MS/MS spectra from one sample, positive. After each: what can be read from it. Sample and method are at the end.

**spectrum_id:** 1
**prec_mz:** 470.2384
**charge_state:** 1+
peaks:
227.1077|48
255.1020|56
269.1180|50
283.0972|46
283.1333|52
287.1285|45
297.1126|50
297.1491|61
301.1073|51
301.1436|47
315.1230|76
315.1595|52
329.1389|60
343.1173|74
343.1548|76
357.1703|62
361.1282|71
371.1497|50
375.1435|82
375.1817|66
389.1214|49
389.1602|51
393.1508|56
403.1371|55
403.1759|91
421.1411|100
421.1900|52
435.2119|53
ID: Ion C23H36NO9+, likely [M+NH4]+ of C23H32O9; structure open. Much of the strong signal is not assigned to this ion. Retention 459 s.

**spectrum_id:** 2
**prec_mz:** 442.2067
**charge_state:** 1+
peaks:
150.0913|42 "C9H12NO+"
227.1072|37 "C15H15O2+"
241.1225|37 "C16H17O2+"
245.1169|40 "C15H17O3+"
255.1016|41
269.1174|38
273.1125|41
287.1278|62
301.1068|34
301.1435|43 "C18H21O4+"
305.1382|40 "C17H21O5+"
315.1228|66 "C18H19O5+"
315.1591|39 "C19H23O4+"
319.1544|34 "C18H23O5+"
329.1381|40
329.1750|35 "C20H25O4+"
333.1334|64 "C18H21O6+"
343.1173|38
347.1487|76
357.1703|33
361.1282|39 "C19H21O7+"
365.1598|54 "C19H25O7+"
375.1433|70
375.1817|42
379.1754|34 "C20H27O7+"
393.1541|100
407.1657|56
425.1784|37
ID: Ion formula C21H32NO9+; adduct and structure open. Retention 463 s.

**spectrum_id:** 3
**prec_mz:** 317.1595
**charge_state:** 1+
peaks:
97.0653|26 "C6H9O+"
99.0445|13 "C5H7O2+"
109.1015|6 "C8H13+"
123.0442|12 "C7H7O2+"
137.0598|9 "C8H9O2+"
139.0754|7 "C8H11O2+"
141.0546|100 "C7H9O3+"
151.0754|8 "C9H11O2+"
155.0703|7 "C8H11O3+"
159.0653|31 "C7H11O4+"
165.0549|6 "C9H9O3+"
165.0910|9 "C10H13O2+"
175.0754|7
179.0706|6
179.1065|7 "C11H15O2+"
183.0654|6 "C9H11O4+"
187.0602|71 "C8H11O5+"
193.0859|19
195.1378|6 "C12H19O2+"
197.1172|16 "C11H17O3+"
221.0810|15 "C12H13O4+"
225.1111|17
239.1260|15
243.0675|7
243.1225|85 "C12H19O5+"
253.1060|6
257.1374|27
285.1331|13 "C14H21O6+"
ID: Ion C15H25O7+, likely [M+H]+ of C15H24O7; structure open. Retention 461 s.

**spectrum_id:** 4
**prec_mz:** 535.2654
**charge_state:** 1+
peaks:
75.0447|12 "C3H7O2+"
79.0549|9 "C6H7+"
81.0705|57 "C6H9+"
83.0860|5 "C6H11+"
85.0653|16 "C5H9O+"
87.0446|4 "C4H7O2+"
87.0810|5 "C5H11O+"
93.0551|21 "C3H9O3+"
99.0809|100 "C6H11O+"
106.0657|5 "C7H8N+"
115.0756|5 "C6H11O2+"
117.0912|36 "C6H13O2+"
132.0445|52 "C8H6NO+"
145.1224|10 "C8H17O2+"
150.0549|20 "C8H8NO2+"
157.1224|13 "C9H17O2+"
175.1329|25 "C9H19O3+"
193.1435|95 "C9H21O4+"
225.1038|6 "C14H13N2O+"
269.0919|14 "C15H13N2O3+"
343.1280|11 "C15H21NO8+•"
361.1393|3
401.1706|8 "C21H25N2O6+"
459.2127|20 "C24H31N2O7+"
517.2568|12 "C27H37N2O8+"
ID: Ion C27H39N2O9+, likely [M+H]+ of C27H38N2O9; structure open. Retention 442 s.

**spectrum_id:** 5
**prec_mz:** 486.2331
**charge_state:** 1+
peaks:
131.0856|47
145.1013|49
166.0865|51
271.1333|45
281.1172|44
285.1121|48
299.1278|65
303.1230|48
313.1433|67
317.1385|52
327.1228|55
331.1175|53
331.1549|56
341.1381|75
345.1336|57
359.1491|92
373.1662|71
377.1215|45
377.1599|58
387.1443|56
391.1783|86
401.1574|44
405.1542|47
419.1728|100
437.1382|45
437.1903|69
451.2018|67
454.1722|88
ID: Ion formula C23H36NO10+; adduct and structure open. Retention 454 s.

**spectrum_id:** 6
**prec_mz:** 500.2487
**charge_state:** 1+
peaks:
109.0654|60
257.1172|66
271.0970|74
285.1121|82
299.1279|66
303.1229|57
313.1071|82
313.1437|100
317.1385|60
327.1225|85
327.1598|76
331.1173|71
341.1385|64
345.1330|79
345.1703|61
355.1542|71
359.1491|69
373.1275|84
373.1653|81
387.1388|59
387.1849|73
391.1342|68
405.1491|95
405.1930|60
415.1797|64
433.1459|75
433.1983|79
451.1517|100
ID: Tentative composition C24H38NO10+. The call may need more than this one scan. Much of the strong signal is not assigned to this ion. Retention 455 s.

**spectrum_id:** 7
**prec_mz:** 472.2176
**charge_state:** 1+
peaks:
213.1276|37 "C15H17O+"
215.1063|45 "C14H15O2+"
243.1015|54 "C15H15O3+"
257.1172|56 "C16H17O3+"
271.0968|38
271.1332|46
275.1279|38 "C16H19O4+"
285.1127|67
289.1078|37
289.1440|36 "C17H21O4+"
299.1282|61
303.1232|58
313.1071|59
317.1388|69
327.1229|56 "C19H19O5+"
331.1176|52
331.1544|44 "C19H23O5+"
345.1335|100 "C19H21O6+"
359.1496|54 "C20H23O6+"
363.1441|68 "C19H23O7+"
373.1285|54 "C20H21O7+"
377.1603|99 "C20H25O7+"
387.1386|41
391.1348|54
395.1719|48 "C20H27O8+"
405.1510|100
423.1657|96 "C21H27O9+"
437.1781|65
ID: Ion formula C22H34NO10+; adduct and structure open. Retention 454 s.

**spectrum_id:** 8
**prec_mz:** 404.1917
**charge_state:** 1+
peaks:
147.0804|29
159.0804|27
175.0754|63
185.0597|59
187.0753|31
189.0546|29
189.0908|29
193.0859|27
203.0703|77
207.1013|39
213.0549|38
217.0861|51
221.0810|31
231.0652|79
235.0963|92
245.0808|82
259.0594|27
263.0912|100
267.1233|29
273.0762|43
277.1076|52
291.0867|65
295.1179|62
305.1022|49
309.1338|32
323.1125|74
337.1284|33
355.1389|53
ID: Probably not a sample metabolite as such: calcium adduct ion, CaC12H34N3O9+. Retention 459 s.

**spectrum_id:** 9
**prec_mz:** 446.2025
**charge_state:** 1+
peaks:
167.0706|43 "C9H11O3+"
189.0915|40 "C12H13O2+"
217.0864|54 "C13H13O3+"
231.1014|69 "C14H15O3+"
245.0809|49 "C14H13O4+"
245.1169|40
249.1117|47
259.0970|90
259.1331|42
263.0899|41
277.1077|82
287.0917|69
287.1281|47 "C17H19O4+"
291.1230|71
301.1439|55 "C18H21O4+"
305.1022|63
319.1178|100 "C17H19O6+"
319.1545|45 "C18H23O5+"
337.1283|94 "C17H21O7+"
347.1124|47 "C18H19O7+"
347.1500|49 "C19H23O6+"
351.1441|80 "C18H23O7+"
365.1232|71 "C18H21O8+"
369.1539|52
379.1376|66
379.1771|47
397.1457|100
411.1581|46
ID: Ion C20H32NO10+, likely [M+NH4]+ of C20H28O10; structure open. Retention 464 s.

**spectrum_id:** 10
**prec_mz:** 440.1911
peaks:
239.1079|37 "C16H15O2+"
257.1172|40 "C16H17O3+"
271.1334|37 "C17H19O3+"
285.1127|58
285.1488|52 "C18H21O3+"
299.1281|47 "C18H19O4+"
299.1645|47 "C19H23O3+"
313.1073|40 "C18H17O5+"
313.1438|53 "C19H21O4+"
317.1387|47 "C18H21O5+"
327.1597|74 "C20H23O4+"
331.1180|48 "C18H19O6+"
331.1546|40 "C19H23O5+"
345.1331|76 "C19H21O6+"
345.1707|69 "C20H25O5+"
355.1546|39
359.1860|49
363.1439|58 "C19H23O7+"
373.1270|47
373.1657|86
377.1598|39 "C20H25O7+"
387.1806|43
391.1377|72
391.1771|71
405.1526|60
405.1920|100
423.1633|48
423.2039|44
ID: Ion C21H30NO9+, likely [M+NH4]+ of C21H26O9; structure open. Retention 442 s.

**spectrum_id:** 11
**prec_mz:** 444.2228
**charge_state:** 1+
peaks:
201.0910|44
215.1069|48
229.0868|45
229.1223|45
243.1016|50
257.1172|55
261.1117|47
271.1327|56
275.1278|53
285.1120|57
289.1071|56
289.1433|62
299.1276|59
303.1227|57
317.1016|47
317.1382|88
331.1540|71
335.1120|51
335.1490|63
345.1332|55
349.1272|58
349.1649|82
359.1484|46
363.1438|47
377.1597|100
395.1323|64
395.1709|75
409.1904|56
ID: Ion C21H34NO9+, likely [M+NH4]+ of C21H30O9; structure open. Retention 451 s.

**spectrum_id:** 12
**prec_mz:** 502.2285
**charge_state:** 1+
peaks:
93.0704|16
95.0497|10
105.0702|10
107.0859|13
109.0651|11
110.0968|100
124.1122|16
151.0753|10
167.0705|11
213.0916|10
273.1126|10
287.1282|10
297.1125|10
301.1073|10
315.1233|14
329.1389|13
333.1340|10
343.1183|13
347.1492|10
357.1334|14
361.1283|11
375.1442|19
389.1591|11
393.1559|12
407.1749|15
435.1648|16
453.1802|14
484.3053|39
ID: Probably not a sample metabolite as such: calcium adduct ion, CaC18H39N4O8Na+. Retention 443 s.

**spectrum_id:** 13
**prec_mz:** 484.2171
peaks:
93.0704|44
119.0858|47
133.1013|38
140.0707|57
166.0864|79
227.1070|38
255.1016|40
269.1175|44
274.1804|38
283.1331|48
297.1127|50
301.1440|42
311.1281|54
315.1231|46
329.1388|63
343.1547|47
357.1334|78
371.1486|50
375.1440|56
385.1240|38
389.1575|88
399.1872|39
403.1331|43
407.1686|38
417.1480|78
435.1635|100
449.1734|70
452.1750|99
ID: Tentative composition C23H34NO10+. Retention 454 s.

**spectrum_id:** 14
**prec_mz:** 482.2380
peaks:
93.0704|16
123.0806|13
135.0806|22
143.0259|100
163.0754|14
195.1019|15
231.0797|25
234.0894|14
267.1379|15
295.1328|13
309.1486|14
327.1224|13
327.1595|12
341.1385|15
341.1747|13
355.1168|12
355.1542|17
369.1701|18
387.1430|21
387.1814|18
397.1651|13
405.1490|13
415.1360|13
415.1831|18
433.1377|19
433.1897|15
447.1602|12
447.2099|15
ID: Ion formula C24H36NO9+; adduct and structure open. This scan alone may not settle the call. Retention 446 s.

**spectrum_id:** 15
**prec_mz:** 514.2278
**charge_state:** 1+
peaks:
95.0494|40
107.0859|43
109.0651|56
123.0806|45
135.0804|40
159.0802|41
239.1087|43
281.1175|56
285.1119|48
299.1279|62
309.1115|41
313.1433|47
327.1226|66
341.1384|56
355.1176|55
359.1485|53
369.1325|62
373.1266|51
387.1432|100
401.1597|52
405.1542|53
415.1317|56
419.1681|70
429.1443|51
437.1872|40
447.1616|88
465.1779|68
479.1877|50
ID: Ion C24H36NO11+, likely [M+NH4]+ of C24H32O11; structure open. Retention 439 s.

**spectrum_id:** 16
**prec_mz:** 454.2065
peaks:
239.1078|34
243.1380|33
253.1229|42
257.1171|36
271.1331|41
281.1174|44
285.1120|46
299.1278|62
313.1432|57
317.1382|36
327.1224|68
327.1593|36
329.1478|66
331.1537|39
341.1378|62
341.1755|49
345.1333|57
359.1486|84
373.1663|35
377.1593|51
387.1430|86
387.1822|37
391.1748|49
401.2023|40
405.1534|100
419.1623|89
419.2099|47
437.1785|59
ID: Ion formula C22H32NO9+; adduct and structure open. Retention 443 s.

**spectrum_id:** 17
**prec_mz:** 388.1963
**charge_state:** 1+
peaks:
145.1012|23 "C11H13+"
149.0961|22 "C10H13O+"
159.0804|30 "C11H11O+"
173.0961|66 "C12H13O+"
191.1066|42 "C12H15O2+"
201.0910|44 "C13H13O2+"
205.0859|25 "C12H13O3+"
205.1223|58 "C13H17O2+"
215.1069|48
219.1015|100
229.0860|33
233.0819|22
233.1171|89
243.1021|24 "C15H15O3+"
247.0965|41
251.1277|23 "C14H19O4+"
261.1122|99 "C15H17O4+"
265.1077|23
265.1438|23 "C15H21O4+"
275.1283|33 "C16H19O4+"
279.1233|74 "C15H19O5+"
289.1078|39 "C16H17O5+"
293.1380|99
307.1182|44 "C16H19O6+"
311.1495|29 "C16H23O6+"
321.1339|74 "C17H21O6+"
339.1448|72 "C17H23O7+"
353.1605|53 "C18H25O7+"
ID: Ion C18H30NO8+, likely [M+NH4]+ of C18H26O8; structure open. Retention 447 s.

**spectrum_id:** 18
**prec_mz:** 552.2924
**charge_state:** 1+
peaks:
75.0447|8 "C3H7O2+"
79.0547|4 "C6H7+"
81.0705|35 "C6H9+"
83.0861|4
85.0654|12 "C5H9O+"
87.0809|4
93.0551|16 "C3H9O3+"
99.0809|72 "C6H11O+"
106.0655|4
115.0757|4 "C6H11O2+"
117.0912|29 "C6H13O2+"
132.0445|34 "C8H6NO+"
145.1223|8 "C8H17O2+"
150.0549|12 "C8H8NO2+"
157.1224|10 "C9H17O2+"
175.1329|21 "C9H19O3+"
193.1435|100 "C9H21O4+"
225.1029|6 "C14H13N2O+"
269.0919|12 "C15H13N2O3+"
305.1144|3
343.1288|11
361.1399|4
401.1703|10
459.2123|16 "C24H31N2O7+"
517.2591|9
ID: Tentative composition C27H42N3O9+. Retention 442 s.

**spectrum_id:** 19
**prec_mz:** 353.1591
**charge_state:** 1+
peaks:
119.0857|33 "C9H11+"
145.1012|61 "C11H13+"
149.0962|41 "C10H13O+"
157.1012|28 "C12H13+"
159.0805|52 "C11H11O+"
159.1167|28 "C12H15+"
163.1118|50 "C11H15O+"
173.0961|96 "C12H13O+"
187.0754|28 "C12H11O2+"
187.1118|40 "C13H15O+"
191.1067|49 "C12H15O2+"
201.0910|58 "C13H13O2+"
205.1223|63 "C13H17O2+"
215.1068|69 "C14H15O2+"
219.1016|100 "C13H15O3+"
229.1223|37 "C15H17O2+"
233.1171|78 "C14H17O3+"
243.1017|50 "C15H15O3+"
247.0970|28 "C14H15O4+"
247.1325|34
257.1171|32 "C16H17O3+"
261.1128|66 "C15H17O4+"
275.1284|59 "C16H19O4+"
279.1235|29 "C15H19O5+"
293.1374|46
303.1234|38 "C17H19O5+"
321.1336|47 "C17H21O6+"
353.1602|37 "precursor"
ID: Ion C18H25O7+, likely [M+H]+ of C18H24O7; structure open. Retention 446 s.

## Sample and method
Source given for the study: environmental samples
Instrument: Q Exactive
Material: seawater dissolved organic matter
Extract: solid-phase extraction, PPL cartridge
Setting: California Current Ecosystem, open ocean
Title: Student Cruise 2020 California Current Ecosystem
Tags: DOM, Ocean, CCE
